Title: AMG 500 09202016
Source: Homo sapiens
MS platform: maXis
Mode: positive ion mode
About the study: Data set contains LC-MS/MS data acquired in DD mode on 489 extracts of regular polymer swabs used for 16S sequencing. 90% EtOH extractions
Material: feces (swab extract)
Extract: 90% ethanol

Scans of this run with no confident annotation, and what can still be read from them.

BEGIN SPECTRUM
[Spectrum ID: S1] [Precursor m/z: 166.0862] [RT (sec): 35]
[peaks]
84.0878  18
84.9602  19
86.0049  11
93.0641  12
97.0575  11
103.0535  122 <C8H7+ (loss of CH5NO2)>
104.0551  12
107.0491  40
120.0516  12
120.0808  1000 <C8H10N+ phenylalanine immonium>
120.1208  15
121.0840  22
121.1544  11
123.0443  14
128.9490  11
131.0481  26
166.0851  306 <C9H12NO2+ (precursor)>
END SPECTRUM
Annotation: [M+H]+ of C9H11NO2, probably Phenylalanine, NC(Cc1ccccc1)C(=O)O. This scan alone may not settle the call.
Candidates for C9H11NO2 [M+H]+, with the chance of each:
  Phenylalanine, NC(Cc1ccccc1)C(=O)O (85%)
  other (15%)

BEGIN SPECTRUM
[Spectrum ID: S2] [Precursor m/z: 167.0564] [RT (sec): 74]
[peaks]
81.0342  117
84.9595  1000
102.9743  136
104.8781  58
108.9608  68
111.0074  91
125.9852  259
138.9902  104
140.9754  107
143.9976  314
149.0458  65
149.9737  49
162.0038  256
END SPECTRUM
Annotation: Tentative composition C6H7N4O2+. Some main peaks are unassigned, so the spectrum may be mixed.

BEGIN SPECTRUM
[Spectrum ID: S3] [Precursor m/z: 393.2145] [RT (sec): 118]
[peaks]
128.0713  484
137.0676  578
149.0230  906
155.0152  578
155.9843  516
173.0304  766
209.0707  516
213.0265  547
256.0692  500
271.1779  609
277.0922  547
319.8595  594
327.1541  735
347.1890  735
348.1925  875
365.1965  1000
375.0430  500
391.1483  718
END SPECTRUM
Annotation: Mass differences fit CH3NO to 348.1925. Low-mass fragments fit 149.0230 C8H5O3+.

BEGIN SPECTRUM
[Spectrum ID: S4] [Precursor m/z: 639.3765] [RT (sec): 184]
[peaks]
89.0592  183
133.0855  164
211.1206  153 <C11H17NO3+•>
212.1292  115 <C11H18NO3+>
225.1383  170 <C15H17N2+>
231.1121  119 <C13H15N2O2+>
283.1466  130
285.1569  128 <C12H21N4O4+>
301.1543  206 <C17H21N2O3+>
329.1521  158 <C21H19N3O+•>
343.1679  197 <C22H21N3O+•>
344.1741  620 <C19H24N2O4+•>
345.1736  163 <C23H23NO2+•>
468.2502  799 <C26H34N3O5+>
469.2599  215 <C28H37O6+>
593.3333  1000 <C33H45N4O6+ (loss of C2H6O)>
594.3389  256
637.3778  180
END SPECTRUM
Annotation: Tentative composition C35H51N4O7+. This scan alone may not settle the call.

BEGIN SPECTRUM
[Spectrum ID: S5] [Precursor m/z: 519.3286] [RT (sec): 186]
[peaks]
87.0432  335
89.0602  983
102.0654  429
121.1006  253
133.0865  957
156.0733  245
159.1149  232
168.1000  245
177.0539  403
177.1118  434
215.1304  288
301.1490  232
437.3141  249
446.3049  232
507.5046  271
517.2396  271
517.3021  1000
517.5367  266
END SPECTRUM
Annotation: Low-mass fragments fit 133.0865 C6H13O3+, 89.0602 C4H9O2+.

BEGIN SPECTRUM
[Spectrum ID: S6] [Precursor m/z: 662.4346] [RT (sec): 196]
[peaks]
87.0424  30
89.0597  128 <C4H9O2+ from *CCOCCO>
102.0682  31
103.0406  35
133.0865  77 <C6H13O3+ from *CCOCCOCCO>
143.1069  1000 <C8H15O2+ from *CCOC(=O)CCCCC>
144.1098  74
159.1129  28
171.1381  31
173.0891  26
177.1132  89 <C8H17O4+ from *CCOCCOCCOCCO>
221.1402  27
275.1842  62
371.1167  28
645.3983  46
646.4003  39
660.3625  34
662.4352  209 <C30H64NO14+ (precursor)>
END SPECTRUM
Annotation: [M+NH4]+ of C30H60O14, probably CCCCCC(=O)OCCOCCOCCOCCOCCOCCOCCOCCOCCOCCOCCOCCO.
Candidates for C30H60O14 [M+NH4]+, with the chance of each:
  CCCCCC(=O)OCCOCCOCCOCCOCCOCCOCCOCCOCCOCCOCCOCCO (70%)
  other (30%)

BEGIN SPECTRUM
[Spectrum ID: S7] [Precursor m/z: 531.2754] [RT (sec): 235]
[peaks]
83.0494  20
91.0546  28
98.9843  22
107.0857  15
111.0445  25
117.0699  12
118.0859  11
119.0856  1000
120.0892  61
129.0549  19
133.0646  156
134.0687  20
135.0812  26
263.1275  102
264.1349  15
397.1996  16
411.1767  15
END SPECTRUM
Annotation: Low-mass fragments fit 133.0646 C9H9O+, 119.0856 C9H11+.

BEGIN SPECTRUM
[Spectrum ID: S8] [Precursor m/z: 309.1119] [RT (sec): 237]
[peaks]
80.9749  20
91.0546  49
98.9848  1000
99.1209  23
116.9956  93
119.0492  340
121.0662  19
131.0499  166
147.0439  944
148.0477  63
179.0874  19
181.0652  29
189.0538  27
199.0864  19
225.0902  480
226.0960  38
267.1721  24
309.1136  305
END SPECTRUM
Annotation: C19H17O4+; most likely C19H16O4 as [M+H]+. No structure assigned.

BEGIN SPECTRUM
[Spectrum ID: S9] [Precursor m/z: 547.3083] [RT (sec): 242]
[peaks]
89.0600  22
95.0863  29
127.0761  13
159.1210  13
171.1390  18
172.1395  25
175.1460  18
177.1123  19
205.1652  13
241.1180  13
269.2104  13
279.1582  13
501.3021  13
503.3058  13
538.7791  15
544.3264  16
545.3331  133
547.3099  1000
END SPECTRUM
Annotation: Mass differences fit CH2O2 to 501.3021. Low-mass fragments fit 89.0600 C4H9O2+.

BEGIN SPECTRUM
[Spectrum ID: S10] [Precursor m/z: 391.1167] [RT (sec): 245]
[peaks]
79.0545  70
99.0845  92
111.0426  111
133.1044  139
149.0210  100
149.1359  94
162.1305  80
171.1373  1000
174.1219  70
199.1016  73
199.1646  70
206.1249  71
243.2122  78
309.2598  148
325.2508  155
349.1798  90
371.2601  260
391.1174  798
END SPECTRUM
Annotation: Low-mass fragments fit 79.0545 C6H7+.

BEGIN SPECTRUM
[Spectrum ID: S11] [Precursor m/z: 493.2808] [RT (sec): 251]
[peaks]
93.0689  135
95.0861  102 <C7H11+>
120.0789  1000
122.1035  88
133.1014  118 <C10H13+>
139.1066  130
147.1166  133 <C11H15+>
175.1502  245
219.1472  209
248.1431  94 <C18H18N+>
259.0009  117
267.1494  143 <C17H19N2O+>
295.1479  222
346.2036  96
375.2213  99
377.2051  182
394.2115  125
419.1791  240
END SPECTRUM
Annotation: Tentative composition C28H37N4O4+.

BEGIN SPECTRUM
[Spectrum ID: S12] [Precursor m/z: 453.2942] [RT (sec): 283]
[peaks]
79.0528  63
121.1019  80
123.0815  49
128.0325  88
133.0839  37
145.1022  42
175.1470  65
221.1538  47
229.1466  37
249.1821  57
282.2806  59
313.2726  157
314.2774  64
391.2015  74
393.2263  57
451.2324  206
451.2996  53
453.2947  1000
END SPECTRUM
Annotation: The ion is C22H42N2NaO6+. Another ion of the same compound would help confirm this.

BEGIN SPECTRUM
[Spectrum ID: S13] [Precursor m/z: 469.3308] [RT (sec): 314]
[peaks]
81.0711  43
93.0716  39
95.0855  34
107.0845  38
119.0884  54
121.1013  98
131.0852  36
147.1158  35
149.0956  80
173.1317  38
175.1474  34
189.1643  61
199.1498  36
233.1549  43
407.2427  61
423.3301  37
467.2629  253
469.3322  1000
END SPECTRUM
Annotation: Tentative composition C30H45O4+. This spectrum alone may not be enough to confirm it.

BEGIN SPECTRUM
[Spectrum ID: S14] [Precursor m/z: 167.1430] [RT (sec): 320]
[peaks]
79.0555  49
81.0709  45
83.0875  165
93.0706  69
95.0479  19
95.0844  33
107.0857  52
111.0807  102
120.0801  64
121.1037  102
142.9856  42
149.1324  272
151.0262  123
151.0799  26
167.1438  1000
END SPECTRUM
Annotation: Mass differences fit H2O to 149.1324, C4H8 to 111.0807. Low-mass fragments fit 149.1324 C11H17+, 111.0807 C7H11O+, 107.0857 C8H11+.

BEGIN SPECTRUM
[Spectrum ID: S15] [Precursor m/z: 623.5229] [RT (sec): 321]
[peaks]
87.0444  20
89.0594  68
133.0856  17
155.0110  25
177.1084  19
227.2020  167
228.2009  37
234.9762  19
253.2150  67 <C14H30NaO2+>
261.1256  19
323.2555  1000 <C18H36NaO3+>
324.2587  163
325.2739  56 <C20H37O3+>
620.4045  275
621.2680  16
621.3651  40
621.4116  89
622.0223  18
END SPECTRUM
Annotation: Tentative composition C36H72NaO6+.
